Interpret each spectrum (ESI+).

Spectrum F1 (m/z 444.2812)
strong (> 30 %):
171.1484 [C9H19N2O+] 175.1080 [C7H15N2O3+] 199.1444 [C10H19N2O2+]
medium (10–30 %):
118.0858 [C5H12NO2+] 129.1008 143.1155 172.1518 176.1109 184.0722 [C7H10N3O3+]
weak (≤ 10 %):
86.0963 [C5H12N+] 101.0714 [C4H9N2O+] 119.0874 129.0651 [C5H9N2O2+] 171.1119 [C8H15N2O2+] 199.0755 [C13H11O2+] 199.1123 [C14H15O+] 200.1476 201.1246 228.1372 [C15H18NO+] 229.1323 [C14H17N2O+] 246.1445 [C10H20N3O4+ (loss of C10H18N2O2)] 270.1799 [C13H24N3O3+ (loss of C7H14N2O3)]
Assignment: Likely formula C20H37N5O6 ([M+H]+, ion C20H38N5O6+). (p = 0.88). Elutes at 2.9 min.
Structure candidates for C20H37N5O6 [M+H]+, most likely first: CC(NC(=O)C(NC(=O)C(N)C(C)C)C(C)C)C(=O)NCC(=O)NC(C(=O)O)C(C)C (in silico) (19%); not listed (81%)

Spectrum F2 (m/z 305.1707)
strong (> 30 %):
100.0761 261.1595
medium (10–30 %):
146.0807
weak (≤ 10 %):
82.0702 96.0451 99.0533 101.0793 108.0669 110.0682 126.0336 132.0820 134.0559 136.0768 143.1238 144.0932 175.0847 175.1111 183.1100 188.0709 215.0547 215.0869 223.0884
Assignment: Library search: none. No formula scored well. Low-mass fragments fit 146.0807 C6H12NO3+, 100.0761 C5H10NO+, 96.0451 C5H6NO+. Elutes at 2.4 min.

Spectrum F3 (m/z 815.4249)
strong (> 30 %):
258.1107 286.1412 [C13H16N7O+] 357.1766 371.1929 442.2292 442.2626 470.2586 541.2964 542.3012 638.3149 655.3409 726.3789 [C31H52N9O11+ (loss of C3H7NO2)] 815.4258 [C34H59N10O13+ precursor]
medium (10–30 %):
186.0872 [C7H12N3O3+] 329.1482 329.1854 [C19H25N2O3+] 346.1714 428.2167 443.2566 709.3468 727.3822 798.4033
Assignment: Best ion formula, uncertain: C34H59N10O13+. (p = 0.69). Elutes at 3.2 min.

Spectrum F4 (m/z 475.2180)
strong (> 30 %):
120.0815 [C8H10N+] 136.0750 [C8H10NO+] 217.1169 [C9H17N2O4+] 253.1296 [C11H17N4O3+] 268.0797 323.0885 [C14H15N2O7+ (loss of C9H16N2)] 391.1601 [C18H23N4O6+ (loss of C5H8O)] 439.1884
medium (10–30 %):
162.0575 173.1290 [C8H17N2O2+] 187.1109 [C13H15O+] 189.0585 198.0911 [C13H12NO+] 208.0600 [C10H10NO4+] 213.1218 [C10H17N2O3+] 233.1631 [C14H21N2O+] 247.1178 261.1545 [C10H21N4O4+] 265.1177 [C13H17N2O4+] 324.0980 [C19H16O5+•] 362.2052 [C19H28N3O4+ (loss of C4H3NO3)] 421.1815 [C20H27N3O7+•]
Assignment: Best ion formula, uncertain: C23H31N4O7+. (p = 0.55). Elutes at 3.5 min.

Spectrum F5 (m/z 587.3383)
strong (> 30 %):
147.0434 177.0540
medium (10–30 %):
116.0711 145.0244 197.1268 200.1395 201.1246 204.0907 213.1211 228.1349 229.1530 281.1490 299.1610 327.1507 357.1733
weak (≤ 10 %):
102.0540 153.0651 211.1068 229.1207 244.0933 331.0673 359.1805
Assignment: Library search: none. No formula scored well. Low-mass fragments fit 116.0711 C5H10NO2+, 102.0540 C4H8NO2+. Elutes at 3.5 min.

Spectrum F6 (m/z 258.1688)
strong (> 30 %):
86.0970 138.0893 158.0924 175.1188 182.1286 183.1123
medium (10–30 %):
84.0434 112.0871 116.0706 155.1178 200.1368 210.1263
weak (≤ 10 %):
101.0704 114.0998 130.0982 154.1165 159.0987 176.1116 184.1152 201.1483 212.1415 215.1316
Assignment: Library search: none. No formula scored well. Low-mass fragments fit 116.0706 C5H10NO2+, 86.0970 C5H12N+. Elutes at 2.6 min.

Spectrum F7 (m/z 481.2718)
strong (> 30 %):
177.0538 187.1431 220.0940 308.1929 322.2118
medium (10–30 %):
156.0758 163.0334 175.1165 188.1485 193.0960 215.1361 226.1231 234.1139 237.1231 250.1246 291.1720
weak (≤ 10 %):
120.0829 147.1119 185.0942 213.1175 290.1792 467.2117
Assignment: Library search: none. No formula scored well. Low-mass fragments fit 156.0758 C6H10N3O2+, 147.1119 C6H15N2O2+. Elutes at 3.6 min.

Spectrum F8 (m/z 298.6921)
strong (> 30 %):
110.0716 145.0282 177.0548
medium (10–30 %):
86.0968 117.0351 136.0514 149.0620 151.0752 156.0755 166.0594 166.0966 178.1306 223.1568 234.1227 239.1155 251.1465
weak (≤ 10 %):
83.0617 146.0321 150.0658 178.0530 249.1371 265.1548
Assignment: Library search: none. No formula scored well. Low-mass fragments fit 86.0968 C5H12N+. Elutes at 3.4 min.

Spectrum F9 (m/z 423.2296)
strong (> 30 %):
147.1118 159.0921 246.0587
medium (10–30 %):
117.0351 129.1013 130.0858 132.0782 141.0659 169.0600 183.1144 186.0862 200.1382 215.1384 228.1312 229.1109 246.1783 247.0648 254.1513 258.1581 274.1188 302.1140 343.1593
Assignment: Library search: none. No formula scored well. Low-mass fragments fit 169.0600 C7H9N2O3+, 147.1118 C6H15N2O2+. Elutes at 3.6 min.

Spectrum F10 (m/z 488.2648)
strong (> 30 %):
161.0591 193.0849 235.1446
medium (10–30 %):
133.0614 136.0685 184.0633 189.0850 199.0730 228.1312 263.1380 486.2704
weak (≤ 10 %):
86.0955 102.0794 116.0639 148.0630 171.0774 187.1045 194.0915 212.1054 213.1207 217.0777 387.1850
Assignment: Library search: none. No formula scored well. Low-mass fragments fit 86.0955 C5H12N+. Elutes at 2.7 min.

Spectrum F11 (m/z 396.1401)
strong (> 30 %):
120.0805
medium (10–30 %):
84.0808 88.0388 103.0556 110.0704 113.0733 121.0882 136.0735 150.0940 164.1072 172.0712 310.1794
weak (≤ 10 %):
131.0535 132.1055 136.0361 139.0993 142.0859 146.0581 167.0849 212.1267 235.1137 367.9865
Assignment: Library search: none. No formula scored well. Low-mass fragments fit 164.1072 C10H14NO+, 120.0805 C8H10N+, 110.0704 C5H8N3+, 88.0388 C3H6NO2+, 84.0808 C5H10N+. Elutes at 2.7 min.

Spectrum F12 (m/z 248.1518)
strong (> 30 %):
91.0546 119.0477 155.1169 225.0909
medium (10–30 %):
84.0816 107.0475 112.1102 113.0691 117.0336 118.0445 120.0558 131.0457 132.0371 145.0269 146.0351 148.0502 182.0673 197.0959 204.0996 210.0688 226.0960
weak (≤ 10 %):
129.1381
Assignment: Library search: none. No formula scored well. Low-mass fragments fit 129.1381 C7H17N2+, 84.0816 C5H10N+. Elutes at 3.3 min.

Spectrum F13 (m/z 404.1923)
strong (> 30 %):
132.0840 144.0789 159.0912 [C10H11N2+] 230.1389 245.0943
medium (10–30 %):
115.0875 130.0660 [C9H8N+] 136.0734 170.0590 [C11H8NO+] 177.0533 203.0823 [C11H11N2O2+] 212.1292 [C14H16N2+•]
weak (≤ 10 %):
127.0452 140.0527 145.0796 146.0309 160.0922 181.0775 187.0803 196.1314 204.0676 223.0717 [C10H11N2O4+ (loss of C9H15N3O)]
Assignment: Best ion formula, uncertain: C19H26N5O5+. (p = 0.64). Elutes at 3.0 min.
Structure candidates for C19H25N5O5 [M+H]+, most likely first: CC(NC(=O)C(CCC(N)=O)NC(=O)C(N)Cc1c[nH]c2ccccc12)C(=O)O (5%); CC(NC(=O)C(N)Cc1c[nH]c2ccccc12)C(=O)NC(C)C(=O)NCC(=O)O (in silico) (4%); CC(NC(=O)C(Cc1c[nH]c2ccccc12)NC(=O)C(N)CCC(N)=O)C(=O)O (3%); not listed (88%)

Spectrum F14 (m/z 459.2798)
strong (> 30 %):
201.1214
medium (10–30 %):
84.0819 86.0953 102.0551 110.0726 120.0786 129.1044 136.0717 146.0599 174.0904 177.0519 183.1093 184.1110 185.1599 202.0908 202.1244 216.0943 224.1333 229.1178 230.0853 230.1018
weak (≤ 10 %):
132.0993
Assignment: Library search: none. No formula scored well. Low-mass fragments fit 102.0551 C4H8NO2+, 86.0953 C5H12N+. Elutes at 3.4 min.

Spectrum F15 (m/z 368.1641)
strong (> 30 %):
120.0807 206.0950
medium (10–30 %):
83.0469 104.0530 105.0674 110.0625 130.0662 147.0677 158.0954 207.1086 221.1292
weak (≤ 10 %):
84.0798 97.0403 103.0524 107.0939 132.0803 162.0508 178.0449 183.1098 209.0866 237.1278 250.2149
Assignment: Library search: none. No formula scored well. Low-mass fragments fit 158.0954 C11H12N+, 132.0803 C9H10N+, 120.0807 C8H10N+, 97.0403 C4H5N2O+, 84.0798 C5H10N+. Elutes at 3.2 min.

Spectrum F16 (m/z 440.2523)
strong (> 30 %):
147.0442 [C9H7O2+] 204.1028 [C12H14NO2+]
medium (10–30 %):
110.0702 [C5H8N3+] 119.0518 120.0805 [C8H10N+] 148.0470 175.0772 183.1132 [C9H15N2O2+] 184.0734 [C9H12O4+•] 199.1454 205.1042 206.1184 [C12H16NO2+] 227.1334 275.1745 [C16H23N2O2+ (loss of C9H11NO2)] 292.2044 [C21H26N+ (loss of C4H8N2O4)]
weak (≤ 10 %):
114.0566 116.0678 197.1301 201.0487 203.1165 [C12H15N2O+] 272.1241 362.1447
Assignment: Best ion formula, uncertain: C25H34N3O4+. (p = 0.53). Elutes at 3.6 min.
Structure candidates for C25H33N3O4 [M+H]+, most likely first: O=C(C=Cc1ccc(O)cc1)NCCCNCCCCNC(=O)CCc1ccc(O)cc1 (in silico) (10%); not listed (90%)

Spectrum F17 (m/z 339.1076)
strong (> 30 %):
110.0715
medium (10–30 %):
93.0436 175.1166 176.0829 [C11H12O2+•]
weak (≤ 10 %):
95.0580 102.0564 120.0804 130.0641 136.0506 141.0688 [C11H9+ (loss of C5H10O8)] 145.0289 [C9H5O2+ (loss of C7H14O6)] 147.0912 147.1104 156.0555 166.0596 167.0784 177.0571 179.0857 [C14H11+ (loss of C2H8O8)] 218.1079 226.0883 295.1472 306.1143
Assignment: Likely formula C16H18O8 ([M+H]+, ion C16H19O8+). This scan alone may not settle the call. (p = 0.73). Elutes at 3.0 min.

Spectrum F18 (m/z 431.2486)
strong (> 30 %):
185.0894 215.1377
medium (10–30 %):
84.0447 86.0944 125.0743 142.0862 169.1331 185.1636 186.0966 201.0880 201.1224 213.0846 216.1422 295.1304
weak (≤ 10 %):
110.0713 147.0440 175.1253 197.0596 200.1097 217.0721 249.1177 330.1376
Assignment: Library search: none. No formula scored well. Low-mass fragments fit 84.0447 C4H6NO+. Elutes at 2.7 min.

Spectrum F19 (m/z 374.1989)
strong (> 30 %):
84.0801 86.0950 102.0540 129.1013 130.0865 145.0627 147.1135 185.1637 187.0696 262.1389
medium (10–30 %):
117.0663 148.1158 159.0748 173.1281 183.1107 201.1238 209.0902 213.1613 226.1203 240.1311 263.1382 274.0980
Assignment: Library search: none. No formula scored well. Low-mass fragments fit 130.0865 C6H12NO2+, 102.0540 C4H8NO2+, 84.0801 C5H10N+. Elutes at 2.4 min.

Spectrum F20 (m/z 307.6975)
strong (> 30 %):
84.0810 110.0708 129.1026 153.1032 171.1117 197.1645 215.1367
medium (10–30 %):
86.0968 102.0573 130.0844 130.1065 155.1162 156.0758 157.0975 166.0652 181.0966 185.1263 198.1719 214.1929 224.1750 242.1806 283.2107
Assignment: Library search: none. No formula scored well. Low-mass fragments fit 86.0968 C5H12N+, 84.0810 C5H10N+. Elutes at 3.1 min.

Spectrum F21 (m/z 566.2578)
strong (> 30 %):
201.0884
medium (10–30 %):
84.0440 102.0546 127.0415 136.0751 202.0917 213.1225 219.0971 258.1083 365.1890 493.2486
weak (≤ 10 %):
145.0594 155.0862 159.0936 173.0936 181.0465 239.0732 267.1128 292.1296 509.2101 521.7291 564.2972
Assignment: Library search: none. No formula scored well. Low-mass fragments fit 155.0862 C12H11+, 102.0546 C4H8NO2+, 84.0440 C4H6NO+. Elutes at 3.0 min.

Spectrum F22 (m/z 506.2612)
strong (> 30 %):
136.0760 [C8H10NO+] 228.1333 [C10H18N3O3+] 229.1189 [C10H17N2O4+] 230.1395 233.1283 [C13H17N2O2+]
medium (10–30 %):
110.0703 [C5H8N3+] 181.0963 [C9H13N2O2+] 183.1118 [C9H15N2O2+] 212.1285 [C11H18NO3+] 234.1313 246.1431 [C10H20N3O4+] 248.1502 261.1232 [C14H17N2O3+] 292.1350
weak (≤ 10 %):
84.0450 [C4H6NO+] 116.0725 147.0433 [C9H7O2+] 191.0983 231.1414 249.1557 [C9H21N4O4+] 277.1916 [C16H25N2O2+] 389.1876
Assignment: Best ion formula, uncertain: C24H36N5O7+. (p = 0.55). Elutes at 3.0 min.
Structure candidates for C24H35N5O7 [M+H]+, most likely first: CC(C)C(NC(=O)C(CCC(N)=O)NC(=O)C(Cc1ccc(O)cc1)NC(=O)C1CCCN1)C(=O)O (in silico) (9%); CC(C)C(NC(=O)C(CCC(N)=O)NC(=O)C(N)Cc1ccc(O)cc1)C(=O)N1CCCC1C(=O)O (5%); not listed (86%)

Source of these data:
Source: Mus musculus
Mass spectrometer: maXis
Preparation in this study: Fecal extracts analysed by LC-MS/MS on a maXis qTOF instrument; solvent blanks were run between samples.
Run details: material: feces; treatment: antibiotics (ampicillin, vancomycin, neomycin, metronidazole) and bile acid gavage; method: maXis qTOF, LC-MS/MS
Study: Antibiotic Mice Gavage Fecal Longitudinal Study
MassIVE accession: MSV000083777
